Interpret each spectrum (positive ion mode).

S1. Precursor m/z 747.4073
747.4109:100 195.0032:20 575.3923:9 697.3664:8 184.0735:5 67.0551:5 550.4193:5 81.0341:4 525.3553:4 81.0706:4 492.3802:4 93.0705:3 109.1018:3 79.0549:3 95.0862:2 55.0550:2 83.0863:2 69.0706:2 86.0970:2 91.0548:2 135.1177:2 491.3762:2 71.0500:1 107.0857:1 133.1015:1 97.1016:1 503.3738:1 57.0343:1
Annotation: By mass alone: 133.1015 C10H13+, 109.1018 C8H13+, 107.0857 C8H11+, 97.1016 C7H13+, 91.0548 C7H7+, 86.0970 C5H12N+. No formula scored well. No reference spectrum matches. CE 27.5.

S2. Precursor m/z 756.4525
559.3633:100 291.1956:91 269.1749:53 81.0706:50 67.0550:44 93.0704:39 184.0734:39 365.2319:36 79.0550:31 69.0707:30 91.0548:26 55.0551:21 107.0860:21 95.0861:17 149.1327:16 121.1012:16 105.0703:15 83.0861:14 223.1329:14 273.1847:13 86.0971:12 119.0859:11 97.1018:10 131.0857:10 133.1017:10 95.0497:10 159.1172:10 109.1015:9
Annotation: By mass alone: 159.1172 C12H15+, 149.1327 C11H17+, 133.1017 C10H13+, 131.0857 C10H11+, 121.1012 C9H13+, 119.0859 C9H11+, 109.1015 C8H13+, 107.0860 C8H11+, 105.0703 C8H9+, 97.1018 C7H13+, 95.0861 C7H11+, 95.0497 C6H7O+, 93.0704 C7H9+, 91.0548 C7H7+, 83.0861 C6H11+. Commonly read as 91.0548 (benzyl or tropylium), though other structures fit. Candidate ion formulas, none certain: C39H66NO13+ 0.31. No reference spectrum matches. CE 27.5.

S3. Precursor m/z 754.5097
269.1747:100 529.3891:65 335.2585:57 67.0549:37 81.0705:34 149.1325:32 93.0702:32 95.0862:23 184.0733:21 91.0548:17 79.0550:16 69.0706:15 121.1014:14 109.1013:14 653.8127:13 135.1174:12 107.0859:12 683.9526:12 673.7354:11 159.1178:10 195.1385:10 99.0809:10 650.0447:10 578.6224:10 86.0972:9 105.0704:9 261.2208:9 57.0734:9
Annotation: Candidate ion formulas, none certain: C41H72NO11+ 0.59. Top candidate: [M+H]+ of C41H71NO11. If C41H72NO11+: peaks explained: 529.3891 C33H53O5+, 335.2585 C21H35O3+, 269.1747 C15H25O4+, 261.2208 C18H29O+, 195.1385 C12H19O2+, 159.1178 C12H15+, 149.1325 C11H17+, 135.1174 C10H15+, 121.1014 C9H13+, 109.1013 C8H13+, 107.0859 C8H11+, 105.0704 C8H9+, 99.0809 C6H11O+, 95.0862 C7H11+, 93.0702 C7H9+, 91.0548 C7H7+, 86.0972 C5H12N+, 81.0705 C6H9+, 79.0550 C6H7+, 69.0706 C5H9+, 67.0549 C5H7+. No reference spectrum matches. CE 27.5.

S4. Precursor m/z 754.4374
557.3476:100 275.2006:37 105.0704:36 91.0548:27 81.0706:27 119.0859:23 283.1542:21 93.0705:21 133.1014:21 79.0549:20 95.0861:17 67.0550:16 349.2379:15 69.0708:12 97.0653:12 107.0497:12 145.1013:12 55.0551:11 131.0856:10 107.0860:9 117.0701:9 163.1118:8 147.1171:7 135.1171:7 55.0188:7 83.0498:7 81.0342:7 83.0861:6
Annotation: C39H64NO13+; most likely C39H60O13 as [M+NH4]+. No structure assigned. CE 27.5.
Fragment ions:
  55.0188 = C3H3O+
  55.0551 = C4H7+
  67.0550 = C5H7+
  69.0708 = C5H9+
  79.0549 = C6H7+
  81.0342 = C5H5O+
  81.0706 = C6H9+
  83.0498 = C5H7O+
  83.0861 = C6H11+
  91.0548 = C7H7+
  93.0705 = C7H9+
  95.0861 = C7H11+
  97.0653 = C6H9O+
  105.0704 = C8H9+
  107.0497 = C7H7O+
  107.0860 = C8H11+
  117.0701 = C9H9+
  119.0859 = C9H11+
  131.0856 = C10H11+
  133.1014 = C10H13+
  135.1171 = C10H15+
  145.1013 = C11H13+
  147.1171 = C11H15+
  163.1118 = C11H15O+
  275.2006 = C18H27O2+
  283.1542 = C15H23O5+
  349.2379 = C21H33O4+
  557.3476 = C33H49O7+ loss of C6H15NO6

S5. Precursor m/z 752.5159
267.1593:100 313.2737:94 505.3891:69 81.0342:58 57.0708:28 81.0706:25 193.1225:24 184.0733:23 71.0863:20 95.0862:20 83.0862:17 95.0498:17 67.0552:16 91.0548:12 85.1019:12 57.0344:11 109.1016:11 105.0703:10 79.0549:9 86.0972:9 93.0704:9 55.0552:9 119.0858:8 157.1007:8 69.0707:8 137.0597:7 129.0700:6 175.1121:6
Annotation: By mass alone: 129.0700 C10H9+, 119.0858 C9H11+, 109.1016 C8H13+, 105.0703 C8H9+, 95.0498 C6H7O+, 93.0704 C7H9+, 91.0548 C7H7+. No formula scored well. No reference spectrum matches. CE 27.5.

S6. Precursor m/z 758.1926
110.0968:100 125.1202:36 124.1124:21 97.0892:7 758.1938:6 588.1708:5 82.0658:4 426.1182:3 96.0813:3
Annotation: By mass alone: 124.1124 C8H14N+, 110.0968 C7H12N+. Candidate ion formulas, none certain: C35H36NO18+ 0.57. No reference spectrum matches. CE 27.5.

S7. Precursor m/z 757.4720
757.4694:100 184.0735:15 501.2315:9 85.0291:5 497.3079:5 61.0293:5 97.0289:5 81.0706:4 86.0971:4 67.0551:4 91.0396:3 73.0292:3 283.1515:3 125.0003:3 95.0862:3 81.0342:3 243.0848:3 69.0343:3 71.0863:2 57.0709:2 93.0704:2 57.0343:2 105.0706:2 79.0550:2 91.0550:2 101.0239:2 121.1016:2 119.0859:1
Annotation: By mass alone: 121.1016 C9H13+, 119.0859 C9H11+, 101.0239 C4H5O3+, 97.0289 C5H5O2+, 95.0862 C7H11+, 93.0704 C7H9+. No formula scored well. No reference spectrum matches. CE 27.5.

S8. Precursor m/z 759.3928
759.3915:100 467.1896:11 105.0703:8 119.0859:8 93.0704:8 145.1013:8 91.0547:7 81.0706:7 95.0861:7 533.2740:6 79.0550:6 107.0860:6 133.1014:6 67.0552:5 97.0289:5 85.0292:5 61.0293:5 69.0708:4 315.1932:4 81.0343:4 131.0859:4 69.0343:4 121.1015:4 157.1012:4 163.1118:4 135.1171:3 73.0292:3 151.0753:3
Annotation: By mass alone: 163.1118 C11H15O+, 157.1012 C12H13+, 145.1013 C11H13+, 135.1171 C10H15+, 133.1014 C10H13+, 131.0859 C10H11+, 121.1015 C9H13+, 119.0859 C9H11+, 107.0860 C8H11+, 105.0703 C8H9+, 97.0289 C5H5O2+, 95.0861 C7H11+, 93.0704 C7H9+, 91.0547 C7H7+. Commonly read as 91.0547 (benzyl or tropylium), though other structures fit. Candidate ion formulas, none certain: C39H60NaO13+ 0.20. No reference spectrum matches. CE 27.5.

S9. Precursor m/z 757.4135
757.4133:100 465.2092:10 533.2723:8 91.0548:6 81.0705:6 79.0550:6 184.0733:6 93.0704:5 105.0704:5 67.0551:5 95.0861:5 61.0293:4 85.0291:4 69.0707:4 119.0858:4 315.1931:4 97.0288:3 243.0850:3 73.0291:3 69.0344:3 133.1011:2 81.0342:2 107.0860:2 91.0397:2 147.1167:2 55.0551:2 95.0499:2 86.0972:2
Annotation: By mass alone: 147.1167 C11H15+, 133.1011 C10H13+, 119.0858 C9H11+, 107.0860 C8H11+, 105.0704 C8H9+, 97.0288 C5H5O2+, 95.0861 C7H11+, 93.0704 C7H9+, 91.0548 C7H7+. Commonly read as 91.0548 (benzyl or tropylium), though other structures fit. No formula scored well. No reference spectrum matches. CE 27.5.

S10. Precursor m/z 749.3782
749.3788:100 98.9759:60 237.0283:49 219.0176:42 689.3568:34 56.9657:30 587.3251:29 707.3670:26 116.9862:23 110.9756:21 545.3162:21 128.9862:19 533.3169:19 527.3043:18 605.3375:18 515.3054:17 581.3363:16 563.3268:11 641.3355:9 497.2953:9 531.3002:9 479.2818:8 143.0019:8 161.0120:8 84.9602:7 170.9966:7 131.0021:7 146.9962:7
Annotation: Mass differences fit C2H2O to 707.3670, C2H4O2 to 689.3568, C6H10O5 to 587.3251. No formula scored well. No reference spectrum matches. CE 27.5.

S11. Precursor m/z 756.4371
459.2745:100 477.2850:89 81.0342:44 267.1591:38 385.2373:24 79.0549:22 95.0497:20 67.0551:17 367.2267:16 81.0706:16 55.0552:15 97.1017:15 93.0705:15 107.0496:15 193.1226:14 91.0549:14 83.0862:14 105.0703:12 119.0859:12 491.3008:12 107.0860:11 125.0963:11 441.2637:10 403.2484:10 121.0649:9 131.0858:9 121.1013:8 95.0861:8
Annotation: By mass alone: 131.0858 C10H11+, 125.0963 C8H13O+, 121.1013 C9H13+, 121.0649 C8H9O+, 119.0859 C9H11+, 107.0860 C8H11+, 107.0496 C7H7O+, 105.0703 C8H9+, 97.1017 C7H13+, 95.0861 C7H11+, 95.0497 C6H7O+, 93.0705 C7H9+. Candidate ion formulas, none certain: C39H68NO9P2+ 0.14. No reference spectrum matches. CE 27.5.

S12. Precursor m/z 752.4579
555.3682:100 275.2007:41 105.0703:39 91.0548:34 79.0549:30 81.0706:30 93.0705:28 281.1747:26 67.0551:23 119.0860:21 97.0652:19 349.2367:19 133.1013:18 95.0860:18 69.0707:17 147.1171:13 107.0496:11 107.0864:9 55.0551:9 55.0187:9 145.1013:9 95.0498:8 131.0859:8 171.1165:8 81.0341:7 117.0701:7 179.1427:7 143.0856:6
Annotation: Ion formula probably C40H66NO12+. CE 27.5.
Fragment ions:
  55.0187 = C3H3O+
  55.0551 = C4H7+
  67.0551 = C5H7+
  69.0707 = C5H9+
  79.0549 = C6H7+
  81.0341 = C5H5O+
  81.0706 = C6H9+
  91.0548 = C7H7+
  93.0705 = C7H9+
  95.0498 = C6H7O+
  95.0860 = C7H11+
  97.0652 = C6H9O+
  105.0703 = C8H9+
  107.0496 = C7H7O+
  107.0864 = C8H11+
  117.0701 = C9H9+
  119.0860 = C9H11+
  131.0859 = C10H11+
  133.1013 = C10H13+
  143.0856 = C11H11+
  145.1013 = C11H13+
  147.1171 = C11H15+
  171.1165 = C13H15+
  179.1427 = C12H19O+
  275.2007 = C18H27O2+
  281.1747 = C16H25O4+
  555.3682 = C34H51O6+ loss of C6H15NO6

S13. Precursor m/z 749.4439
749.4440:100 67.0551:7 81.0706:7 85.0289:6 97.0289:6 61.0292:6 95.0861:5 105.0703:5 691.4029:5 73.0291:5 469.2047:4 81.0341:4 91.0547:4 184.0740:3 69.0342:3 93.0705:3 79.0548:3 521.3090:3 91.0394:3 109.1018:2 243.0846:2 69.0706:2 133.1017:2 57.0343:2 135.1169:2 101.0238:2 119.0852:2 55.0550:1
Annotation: By mass alone: 135.1169 C10H15+, 133.1017 C10H13+, 109.1018 C8H13+, 105.0703 C8H9+, 101.0238 C4H5O3+, 97.0289 C5H5O2+, 95.0861 C7H11+, 91.0547 C7H7+, 91.0394 C3H7O3+, 85.0289 C4H5O2+, 79.0548 C6H7+. Commonly read as 91.0547 (benzyl or tropylium), though other structures fit. No formula scored well. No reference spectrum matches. CE 27.5.

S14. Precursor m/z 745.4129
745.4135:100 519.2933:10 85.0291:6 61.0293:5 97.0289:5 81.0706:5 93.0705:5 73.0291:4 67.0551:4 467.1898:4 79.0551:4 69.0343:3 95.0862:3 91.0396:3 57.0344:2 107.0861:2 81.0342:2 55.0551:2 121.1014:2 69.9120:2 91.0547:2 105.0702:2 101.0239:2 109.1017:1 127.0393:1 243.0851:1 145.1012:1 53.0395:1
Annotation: C39H62NaO12+; most likely C39H62O12 as [M+Na]+. No structure assigned. CE 27.5.
Fragment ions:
  53.0395 = C4H5+
  55.0551 = C4H7+
  57.0344 = C3H5O+
  61.0293 = C2H5O2+
  67.0551 = C5H7+
  69.0343 = C4H5O+
  73.0291 = C3H5O2+
  79.0551 = C6H7+
  81.0342 = C5H5O+
  81.0706 = C6H9+
  85.0291 = C4H5O2+
  91.0396 = C3H7O3+
  91.0547 = C7H7+
  93.0705 = C7H9+
  95.0862 = C7H11+
  97.0289 = C5H5O2+
  101.0239 = C4H5O3+
  105.0702 = C8H9+
  107.0861 = C8H11+
  109.1017 = C8H13+
  121.1014 = C9H13+
  127.0393 = C6H7O3+
  145.1012 = C11H13+
  243.0851 = C9H16NaO6+
  467.1898 = C21H32NaO10+
  519.2933 = C27H44NaO8+
  745.4135 = C39H62NaO12+ precursor

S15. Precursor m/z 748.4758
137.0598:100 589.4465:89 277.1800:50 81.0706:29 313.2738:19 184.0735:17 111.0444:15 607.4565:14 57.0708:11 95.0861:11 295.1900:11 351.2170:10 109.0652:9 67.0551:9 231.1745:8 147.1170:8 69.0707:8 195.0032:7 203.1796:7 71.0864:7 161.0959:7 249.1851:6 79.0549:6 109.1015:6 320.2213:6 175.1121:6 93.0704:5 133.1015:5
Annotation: Ion formula probably C38H71NO11P+. CE 27.5.
Fragment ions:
  57.0708 = C4H9+
  67.0551 = C5H7+
  69.0707 = C5H9+
  71.0864 = C5H11+
  79.0549 = C6H7+
  81.0706 = C6H9+
  93.0704 = C7H9+
  95.0861 = C7H11+
  109.0652 = C7H9O+
  109.1015 = C8H13+
  111.0444 = C6H7O2+
  133.1015 = C10H13+
  137.0598 = C8H9O2+
  147.1170 = C11H15+
  161.0959 = C11H13O+
  175.1121 = C12H15O+
  184.0735 = C5H15NO4P+
  203.1796 = C15H23+
  231.1745 = C16H23O+
  249.1851 = C16H25O2+
  277.1800 = C17H25O3+
  295.1900 = C17H27O4+
  313.2738 = C19H37O3+
  351.2170 = C20H31O5+
  589.4465 = C36H61O6+ loss of C2H10NO5P
  607.4565 = C36H63O7+ loss of C2H8NO4P

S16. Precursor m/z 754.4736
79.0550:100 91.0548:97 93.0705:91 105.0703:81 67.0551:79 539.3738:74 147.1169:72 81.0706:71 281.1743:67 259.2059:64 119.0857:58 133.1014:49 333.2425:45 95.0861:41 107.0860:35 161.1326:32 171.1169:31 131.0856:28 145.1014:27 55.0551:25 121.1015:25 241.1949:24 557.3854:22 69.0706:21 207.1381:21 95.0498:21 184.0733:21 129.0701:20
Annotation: By mass alone: 171.1169 C13H15+, 161.1326 C12H17+, 147.1169 C11H15+, 145.1014 C11H13+, 133.1014 C10H13+, 131.0856 C10H11+, 129.0701 C10H9+, 121.1015 C9H13+, 119.0857 C9H11+, 107.0860 C8H11+, 105.0703 C8H9+, 95.0861 C7H11+, 93.0705 C7H9+, 91.0548 C7H7+. Commonly read as 91.0548 (benzyl or tropylium), though other structures fit. No formula scored well. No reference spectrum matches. CE 27.5.

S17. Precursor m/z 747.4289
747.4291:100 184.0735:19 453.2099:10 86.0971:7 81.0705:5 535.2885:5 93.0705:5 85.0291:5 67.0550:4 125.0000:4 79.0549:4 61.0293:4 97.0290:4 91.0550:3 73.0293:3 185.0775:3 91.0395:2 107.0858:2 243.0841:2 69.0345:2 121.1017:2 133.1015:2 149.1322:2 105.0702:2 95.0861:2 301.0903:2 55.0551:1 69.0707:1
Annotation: By mass alone: 133.1015 C10H13+, 121.1017 C9H13+, 107.0858 C8H11+, 105.0702 C8H9+, 97.0290 C5H5O2+, 95.0861 C7H11+, 91.0395 C3H7O3+. No formula scored well. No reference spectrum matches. CE 27.5.

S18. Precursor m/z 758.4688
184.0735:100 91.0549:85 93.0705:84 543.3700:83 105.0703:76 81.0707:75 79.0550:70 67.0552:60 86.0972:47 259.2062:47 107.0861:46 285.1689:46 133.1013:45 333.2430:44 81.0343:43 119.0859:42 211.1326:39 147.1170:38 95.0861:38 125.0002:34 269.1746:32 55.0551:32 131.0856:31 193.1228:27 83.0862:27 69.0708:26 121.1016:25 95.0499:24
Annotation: By mass alone: 147.1170 C11H15+, 133.1013 C10H13+, 131.0856 C10H11+, 121.1016 C9H13+, 119.0859 C9H11+, 107.0861 C8H11+, 105.0703 C8H9+, 95.0861 C7H11+, 93.0705 C7H9+. No formula scored well. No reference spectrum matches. CE 27.5.

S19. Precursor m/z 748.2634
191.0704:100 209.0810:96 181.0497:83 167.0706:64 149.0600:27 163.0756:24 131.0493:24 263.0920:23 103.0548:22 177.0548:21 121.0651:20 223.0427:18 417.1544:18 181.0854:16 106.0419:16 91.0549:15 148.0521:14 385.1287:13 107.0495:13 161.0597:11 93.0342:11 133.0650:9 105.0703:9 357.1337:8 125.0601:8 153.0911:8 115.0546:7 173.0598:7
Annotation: Candidate ion formulas, none certain: C36H46NO14S+ 0.57. If C36H46NO14S+: main product ions: 417.1544 C22H25O8+, 385.1287 C21H21O7+, 357.1337 C20H21O6+, 263.0920 C14H15O5+, 223.0427 C11H11O3S+, 209.0810 C11H13O4+, 191.0704 C11H11O3+, 181.0854 C10H13O3+, 181.0497 C9H9O4+, 177.0548 C10H9O3+, 173.0598 C11H9O2+, 167.0706 C9H11O3+, 163.0756 C10H11O2+, 161.0597 C10H9O2+, 153.0911 C9H13O2+, 149.0600 C9H9O2+, 133.0650 C9H9O+, 131.0493 C9H7O+, 125.0601 C7H9O2+, 121.0651 C8H9O+, 115.0546 C9H7+, 107.0495 C7H7O+, 105.0703 C8H9+, 103.0548 C8H7+, 93.0342 C6H5O+, 91.0549 C7H7+. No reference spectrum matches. CE 27.5.

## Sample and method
Species named by the depositors: Punica granatum
Acquired on: Q Exactive
Data set: Reference metabolome of Punica granatum, several tissues, redundant spectra removed
